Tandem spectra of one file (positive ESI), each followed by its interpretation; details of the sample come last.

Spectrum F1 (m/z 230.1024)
'56.049' '102' "C3H6N+", '82.028' '89' "C4H4NO+", '83.012' '68' "C4H3O2+", '84.044' '238' "C4H6NO+", '86.096' '79' "C5H12N+", '87.099' '57', '100.039' '68' "C4H6NO2+", '116.070' '73' "C5H10NO2+", '128.034' '1000' "C5H6NO3+", '155.982' '66'
-> Likely formula C10H15NO5 ([M+H]+, ion C10H16NO5+). Retention time: 2.3 min.

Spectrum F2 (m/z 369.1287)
'70.065' '68' "C4H8N+", '110.060' '170' "C6H8NO+", '148.076' '1000' "C9H10NO+", '176.071' '330' "C10H10NO2+", '194.081' '576' "C10H12NO3+", '222.076' '108' "C11H12NO4+", '277.119' '156', '305.114' '61', '323.123' '120' "C15H19N2O6+", '369.126' '74' "C16H21N2O8+ precursor"
-> Ion formula probably C16H21N2O8+. Retention time: 2.3 min.

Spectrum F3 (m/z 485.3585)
'84.081' '30', '102.092' '1000' "C5H12NO+", '123.117' '85' "C9H15+", '128.108' '38', '184.171' '47', '206.084' '12', '302.199' '130', '341.751' '10', '485.362' '206' "C26H49N2O6+ precursor"
-> Likely CC1(C)CC(OC(=O)CCC(=O)OC2CC(C)(C)N(CCO)C(C)(C)C2)CC(C)(C)N1CCO (C26H48N2O6, [M+H]+). Likely class: Piperidines. Retention time: 2.3 min.
Candidates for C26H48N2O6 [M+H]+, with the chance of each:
  CC1(C)CC(OC(=O)CCC(=O)OC2CC(C)(C)N(CCO)C(C)(C)C2)CC(C)(C)N1CCO 72%
  CCON1C(C)(C)CC(OC(=O)CCC(=O)OC2CC(C)(C)N(OCC)C(C)(C)C2)CC1(C)C 4%
  not listed 24%

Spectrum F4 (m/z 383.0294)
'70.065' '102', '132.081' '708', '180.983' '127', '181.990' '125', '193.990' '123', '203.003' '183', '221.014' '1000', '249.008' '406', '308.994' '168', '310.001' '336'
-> Ranked ion formulas (unconfirmed): C13H11N4O8S+ (score 0.61, explains 94%). Top candidate: [M+H]+ of C13H10N4O8S. Under C13H11N4O8S+: fragment formulas: 310.001 C12H8NO7S+, 249.008 C9H5N4O3S+, 181.990 C7H4NO3S+. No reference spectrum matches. Retention time: 2.3 min.

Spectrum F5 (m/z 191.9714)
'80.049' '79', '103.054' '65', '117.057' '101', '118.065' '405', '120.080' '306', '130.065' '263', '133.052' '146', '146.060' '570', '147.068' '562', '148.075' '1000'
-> No formula scored well. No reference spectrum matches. Retention time: 2.4 min.

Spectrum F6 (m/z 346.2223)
'72.080' '978' "C4H10N+", '81.070' '89' "C6H9+", '84.044' '111' "C4H6NO+", '86.096' '104' "C5H12N+", '102.091' '1000' "C5H12NO+", '118.086' '339' "C5H12NO2+", '123.117' '195' "C9H15+", '130.050' '97' "C5H8NO3+", '201.123' '123', '247.129' '243'
-> Likely formula C17H31NO6 ([M+H]+, ion C17H32NO6+). This scan alone may not settle the call. Retention time: 2.4 min.
Candidates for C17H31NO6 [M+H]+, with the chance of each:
  CC1(C)CC(OC(=O)CCC(=O)OCCO)CC(C)(C)N1CCO (in silico) 13%
  CC1(C)CC(OCCOC(=O)CCC(=O)O)CC(C)(C)N1CCO (in silico) 4%
  not listed 83%

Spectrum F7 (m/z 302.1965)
'62.060' '78' "C2H8NO+", '81.070' '88' "C6H9+", '84.044' '123' "C4H6NO+", '84.080' '44' "C5H10N+", '102.055' '38', '102.091' '1000' "C5H12NO+", '109.028' '39', '123.117' '273' "C9H15+", '128.107' '43' "C7H14NO+", '130.050' '107' "C5H8NO3+"
-> [M+H]+ of C15H27NO5; best candidate, uncertain: CC1(C)CC(OC(=O)CCC(=O)O)CC(C)(C)N1CCO. Retention time: 2.4 min.
Candidates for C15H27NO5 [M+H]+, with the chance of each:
  CC1(C)CC(OC(=O)CCC(=O)O)CC(C)(C)N1CCO 62%
  CC1(C)CC(O)CC(C)(C)N1CCOC(=O)CCC(=O)O 5%
  CCON1C(C)(C)CC(OC(=O)CCC(=O)O)CC1(C)C 4%
  CC(O)N1C(C)(C)CC(OC(=O)CCC(=O)O)CC1(C)C 3%
  not listed 26%

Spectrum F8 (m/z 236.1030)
'66.034' '17', '80.050' '84' "C5H6N+", '84.044' '20', '95.060' '17', '107.061' '139' "C6H7N2+", '109.076' '1000' "C6H9N2+", '125.072' '476' "C6H9N2O+", '162.103' '73', '190.099' '169', '236.105' '136' "C11H14N3O3+ precursor"
-> Likely formula C11H13N3O3 ([M+H]+, ion C11H14N3O3+). Retention time: 2.4 min.
Candidates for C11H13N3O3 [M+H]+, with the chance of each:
  Cc1cnc(CN2C(=O)CCC2C(=O)O)cn1 (in silico) 14%
  Cc1nccnc1CN1C(=O)CCC1C(=O)O (in silico) 3%
  not listed 83%

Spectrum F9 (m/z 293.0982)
'70.065' '109' "C4H8N+", '72.044' '139' "C3H6NO+", '81.033' '98' "C5H5O+", '84.044' '234' "C4H6NO+", '100.039' '1000' "C4H6NO2+", '114.055' '421' "C5H8NO2+", '132.065' '86' "C5H10NO3+", '136.076' '346' "C8H10NO+", '142.050' '424' "C6H8NO3+", '160.060' '930' "C6H10NO4+ (*CCNC(CC(=O)O)C(=O)O)"
-> Likely EDDS, O=C(O)CC(NCCNC(CC(=O)O)C(=O)O)C(=O)O (C10H16N2O8, [M+H]+). Likely class: Carboxylic acids and derivatives. Retention time: 2.4 min.
Candidates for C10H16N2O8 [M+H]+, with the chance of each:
  EDDS, O=C(O)CC(NCCNC(CC(=O)O)C(=O)O)C(=O)O 74%
  CCN(NC(CC(=O)O)C(=O)O)C(CC(=O)O)C(=O)O 4%
  CC(NC(CC(=O)O)C(=O)O)NC(CC(=O)O)C(=O)O 3%
  O=COCC(NCCNC(CC(=O)O)C(=O)O)C(=O)O 3%
  not listed 16%

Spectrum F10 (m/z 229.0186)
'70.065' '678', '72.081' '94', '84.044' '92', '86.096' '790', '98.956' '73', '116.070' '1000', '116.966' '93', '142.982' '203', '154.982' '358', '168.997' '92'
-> No formula scored well. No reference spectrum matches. Retention time: 2.5 min.

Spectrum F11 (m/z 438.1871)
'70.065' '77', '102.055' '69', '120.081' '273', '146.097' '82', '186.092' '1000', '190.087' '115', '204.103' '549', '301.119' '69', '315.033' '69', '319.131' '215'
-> Fragments with one fitting formula: 102.055 C4H8NO2+, 70.065 C4H8N+. No formula scored well. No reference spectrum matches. Retention time: 2.5 min.

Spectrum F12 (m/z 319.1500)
'58.065' '514' "C3H8N+", '74.060' '64' "C3H8NO+", '84.044' '298' "C4H6NO+", '86.096' '93' "C5H12N+", '102.055' '206' "C4H8NO2+", '102.091' '282' "C5H12NO+", '130.050' '1000' "C5H8NO3+", '148.096' '323' "C6H14NO3+", '168.066' '105' "C8H10NO3+", '170.081' '150' "C8H12NO3+"
-> Likely formula C13H22N2O7 ([M+H]+, ion C13H23N2O7+). Retention time: 2.5 min.

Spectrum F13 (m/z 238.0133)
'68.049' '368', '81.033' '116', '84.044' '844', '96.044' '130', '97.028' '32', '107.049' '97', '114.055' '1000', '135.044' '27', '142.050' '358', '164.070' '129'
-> Fragments with one fitting formula: 84.044 C4H6NO+. Possible markers: 84.044 (glutamate or glutamine fragment). Ranked ion formulas (unconfirmed): C5H8N3O6S+ (score 0.25, explains 65%). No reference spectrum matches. Retention time: 2.5 min.

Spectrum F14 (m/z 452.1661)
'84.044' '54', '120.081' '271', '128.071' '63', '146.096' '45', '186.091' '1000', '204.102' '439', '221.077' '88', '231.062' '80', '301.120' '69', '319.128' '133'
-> Ranked ion formulas (unconfirmed): C20H26N3O9+ (score 0.67, explains 89%). Top candidate: [M+H]+ of C20H25N3O9. Under C20H26N3O9+: fragments: 319.128 C16H19N2O5+, 231.062 C8H11N2O6+, 221.077 C7H13N2O6+, 204.102 C12H14NO2+, 186.091 C12H12NO+, 146.096 C10H12N+, 128.071 C6H10NO2+, 120.081 C8H10N+, 84.044 C4H6NO+. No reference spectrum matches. Retention time: 2.6 min.

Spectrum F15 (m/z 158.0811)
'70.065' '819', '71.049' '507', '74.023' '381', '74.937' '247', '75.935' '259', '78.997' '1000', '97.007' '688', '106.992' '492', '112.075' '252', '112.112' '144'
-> The ion is C7H12NO3+. Some main peaks are unassigned, so the spectrum may be mixed. Retention time: 2.6 min.

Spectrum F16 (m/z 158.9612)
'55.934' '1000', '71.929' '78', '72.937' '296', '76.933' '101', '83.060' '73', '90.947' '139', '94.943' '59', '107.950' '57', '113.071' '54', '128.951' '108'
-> Likely inorganic or metal-containing ion. Retention time: 2.6 min.

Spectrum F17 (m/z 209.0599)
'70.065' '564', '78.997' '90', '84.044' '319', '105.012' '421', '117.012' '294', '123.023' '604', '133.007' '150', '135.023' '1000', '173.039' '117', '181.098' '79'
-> Precursor loses 2 H2O to 173.039. Fragments with one fitting formula: 84.044 C4H6NO+, 70.065 C4H8N+. Possible markers: 84.044 (glutamate or glutamine fragment), 70.065 (proline immonium). No formula scored well. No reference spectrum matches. Retention time: 2.6 min.

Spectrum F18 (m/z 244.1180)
'70.065' '1000' "C4H8N+", '98.060' '227' "C5H8NO+", '120.081' '857' "C8H10N+", '125.071' '33', '154.074' '172', '172.111' '35', '181.098' '21', '217.134' '28'
-> Likely formula C11H17NO5 ([M+H]+, ion C11H18NO5+). Likely class: Carboxylic acids and derivatives. Retention time: 2.6 min.

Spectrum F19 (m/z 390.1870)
'84.045' '663' "C4H6NO+", '86.097' '1000' "C5H12N+", '130.051' '281' "C5H8NO3+", '132.103' '436', '148.061' '124', '170.119' '177', '198.114' '309', '241.084' '210' "C13H11N3O2+•", '259.094' '97', '372.179' '92'
-> Tentatively Glu-Glu-Leu, CC(C)CC(NC(=O)C(CCC(=O)O)NC(=O)C(N)CCC(=O)O)C(=O)O or a related isomer (C16H27N3O8, [M+H]+). Likely class: Polypeptides. This scan alone may not settle the call. Retention time: 2.7 min.
Candidates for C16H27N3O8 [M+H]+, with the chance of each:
  Glu-Glu-Leu, CC(C)CC(NC(=O)C(CCC(=O)O)NC(=O)C(N)CCC(=O)O)C(=O)O 27%
  Glu-Glu-Ile, CCC(C)C(NC(=O)C(CCC(=O)O)NC(=O)C(N)CCC(=O)O)C(=O)O 5%
  not listed 68%

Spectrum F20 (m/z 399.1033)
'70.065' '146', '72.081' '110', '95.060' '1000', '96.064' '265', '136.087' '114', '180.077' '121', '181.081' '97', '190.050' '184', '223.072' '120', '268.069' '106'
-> Fragments with one fitting formula: 136.087 C7H10N3+, 95.060 C5H7N2+, 72.081 C4H10N+, 70.065 C4H8N+. No formula scored well. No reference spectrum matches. Retention time: 2.7 min.

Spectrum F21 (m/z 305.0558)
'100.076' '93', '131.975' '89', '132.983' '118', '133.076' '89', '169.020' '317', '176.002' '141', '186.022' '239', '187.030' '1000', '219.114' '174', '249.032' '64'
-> Fragments with one fitting formula: 100.076 C5H10NO+. No formula scored well. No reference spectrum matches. Retention time: 2.7 min.

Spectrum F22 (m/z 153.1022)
'55.934' '83', '70.942' '427', '80.049' '140' "C5H6N+", '88.952' '208', '96.068' '64', '109.076' '1000' "C6H9N2+", '111.968' '113', '125.071' '202' "C6H9N2O+", '135.092' '651' "C8H11N2+", '153.102' '134' "C8H13N2O+ precursor"
-> Likely formula C8H12N2O ([M+H]+, ion C8H13N2O+). Retention time: 2.7 min.

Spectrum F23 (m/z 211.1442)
'70.065' '1000' "C4H8N+", '80.049' '364' "C5H6N+", '81.053' '334', '85.028' '158' "C4H5O2+", '86.032' '118', '86.096' '394' "C5H12N+", '98.060' '227' "C5H8NO+", '118.065' '122' "C8H8N+", '119.068' '400', '123.092' '116' "C7H11N2+"
-> Likely Cyclo(proline-leucine), CC(C)CC1NC(=O)C2CCCN2C1=O or a close isomer (C11H18N2O2, [M+H]+). Likely class: Carboxylic acids and derivatives. Retention time: 2.7 min.
Candidates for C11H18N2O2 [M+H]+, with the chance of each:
  Cyclo(proline-leucine), CC(C)CC1NC(=O)C2CCCN2C1=O 77%
  not listed 23%

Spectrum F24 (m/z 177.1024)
'53.038' '56' "C4H5+", '55.934' '225', '56.965' '144', '80.049' '104' "C5H6N+", '107.060' '61' "C6H7N2+", '127.050' '175', '128.951' '56', '139.087' '56' "C7H11N2O+", '149.107' '1000' "C9H13N2+", '177.102' '56' "C10H13N2O+ precursor"
-> Ion formula probably C10H13N2O+. Retention time: 2.7 min.

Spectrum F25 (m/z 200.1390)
'55.934' '524', '60.055' '297', '70.065' '348' "C4H8N+", '81.070' '1000' "C6H9+", '95.085' '774' "C7H11+", '123.080' '751' "C8H11O+", '140.107' '463' "C8H14NO+", '158.118' '373' "C8H16NO2+", '165.102' '670' "C9H13N2O+", '200.139' '734' "C9H18N3O2+ precursor"
-> Ion formula probably C9H18N3O2+. The call may need more than this one scan. Retention time: 2.7 min.

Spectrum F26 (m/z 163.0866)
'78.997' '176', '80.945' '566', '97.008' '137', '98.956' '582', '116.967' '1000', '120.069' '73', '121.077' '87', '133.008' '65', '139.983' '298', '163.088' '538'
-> Ion formula probably C9H11N2O+. The call may need more than this one scan. Some main peaks are unassigned, so the spectrum may be mixed. Retention time: 2.8 min.

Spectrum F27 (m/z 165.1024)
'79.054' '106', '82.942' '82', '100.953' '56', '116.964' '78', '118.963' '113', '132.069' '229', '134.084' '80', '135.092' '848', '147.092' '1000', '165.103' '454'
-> Ion formula probably C9H13N2O+. The call may need more than this one scan. Retention time: 2.8 min.

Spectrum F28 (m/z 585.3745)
'102.091' '1000' "C5H12NO+", '123.117' '121' "C9H15+", '181.061' '68' "C8H9N2O3+", '202.107' '748' "C9H16NO4+", '217.082' '116' "C8H13N2O5+", '245.077' '71' "C9H13N2O6+", '245.113' '126' "C10H17N2O5+", '284.186' '102', '302.196' '115' "C15H28NO5+", '585.374' '379' "C30H53N2O9+ precursor"
-> Ion formula probably C30H53N2O9+. Retention time: 2.8 min.
Candidates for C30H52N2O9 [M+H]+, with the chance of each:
  CC1(C)CC(OC(=O)CCC(=O)OC2CC(C)(C)N(CCOC(=O)CCC(=O)O)C(C)(C)C2)CC(C)(C)N1CCO (in silico) 10%
  not listed 90%

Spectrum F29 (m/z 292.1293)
'60.044' '265' "C2H6NO+", '85.039' '62' "C3H5N2O+", '115.050' '113' "C4H7N2O2+", '130.065' '110' "C9H8N+", '132.080' '136' "C9H10N+", '144.081' '57' "C10H10N+", '146.060' '278' "C9H8NO+", '159.091' '72' "C10H11N2+", '188.070' '1000' "C11H10NO2+", '205.097' '146' "C11H13N2O2+"
-> Likely NC(CO)C(=O)NC(Cc1c[nH]c2ccccc12)C(=O)O or a close isomer (C14H17N3O4, [M+H]+). Likely class: Carboxylic acids and derivatives. Retention time: 2.9 min.
Candidates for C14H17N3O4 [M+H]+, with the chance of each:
  NC(CO)C(=O)NC(Cc1c[nH]c2ccccc12)C(=O)O 73%
  not listed 27%

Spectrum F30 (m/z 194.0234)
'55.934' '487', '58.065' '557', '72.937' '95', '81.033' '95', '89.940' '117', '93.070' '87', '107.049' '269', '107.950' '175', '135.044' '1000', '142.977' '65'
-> Reads as iron adduct ion (FeC5H14O4+). Retention time: 2.9 min.

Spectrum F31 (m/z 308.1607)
'135.091' '169' "C8H11N2+", '137.158' '39', '161.107' '787' "C10H13N2+", '179.118' '1000' "C10H15N2O+", '206.081' '44' "C11H12NO3+", '308.162' '99' "C15H22N3O4+ precursor"
-> Ion formula probably C15H22N3O4+. Retention time: 2.9 min.

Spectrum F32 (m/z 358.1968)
'70.065' '1000' "C4H8N+", '84.044' '49' "C4H6NO+", '86.096' '100' "C5H12N+", '116.070' '114' "C5H10NO2+", '133.994' '41', '197.128' '78' "C10H17N2O2+", '199.108' '242' "C9H15N2O3+", '227.103' '99', '243.134' '80' "C11H19N2O4+", '327.952' '38'
-> Tentatively Ile-Glu-Pro, CCC(C)C(N)C(=O)NC(CCC(=O)O)C(=O)N1CCCC1C(=O)O or a related isomer (C16H27N3O6, [M+H]+). Likely class: Carboxylic acids and derivatives. Retention time: 3.0 min.
Candidates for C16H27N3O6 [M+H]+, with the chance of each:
  Glu-Leu-Pro, CC(C)CC(NC(=O)C(N)CCC(=O)O)C(=O)N1CCCC1C(=O)O 9%
  Ile-Glu-Pro, CCC(C)C(N)C(=O)NC(CCC(=O)O)C(=O)N1CCCC1C(=O)O 5%
  Leu-Glu-Pro, CC(C)CC(N)C(=O)NC(CCC(=O)O)C(=O)N1CCCC1C(=O)O 4%
  Glu-Ile-Pro, CCC(C)C(NC(=O)C(N)CCC(=O)O)C(=O)N1CCCC1C(=O)O 3%
  not listed 79%

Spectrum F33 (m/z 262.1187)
'85.039' '271' "C3H5N2O+", '118.065' '107' "C8H8N+", '121.084' '83', '130.065' '264' "C9H8N+", '132.081' '498' "C9H10N+", '144.081' '126' "C10H10N+", '146.060' '553' "C9H8NO+", '159.092' '164' "C10H11N2+", '170.060' '79' "C11H8NO+", '188.070' '1000' "C11H10NO2+"
-> Tentatively Glycyl-tryptophan, NCC(=O)NC(Cc1c[nH]c2ccccc12)C(=O)O or a related isomer (C13H15N3O3, [M+H]+). Retention time: 3.0 min.
Candidates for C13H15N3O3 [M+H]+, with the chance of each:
  Glycyl-tryptophan, NCC(=O)NC(Cc1c[nH]c2ccccc12)C(=O)O 66%
  not listed 34%

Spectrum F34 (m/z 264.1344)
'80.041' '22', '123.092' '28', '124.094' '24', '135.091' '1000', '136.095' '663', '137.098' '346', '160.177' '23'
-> Ion formula probably C13H18N3O3+. This scan alone may not settle the call. Some main peaks are unassigned, so the spectrum may be mixed. Retention time: 3.0 min.

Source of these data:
Species: Amycolatopsis japonicum
Instrument: Orbitrap ID-X
Preparation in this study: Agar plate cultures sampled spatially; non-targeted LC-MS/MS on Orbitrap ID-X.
Setting: agar plate
Genotype: EDDS gene deletion mutant
Project: Spatial Metabolomics of Amycolatopsis japonicum and different soil strain interactions
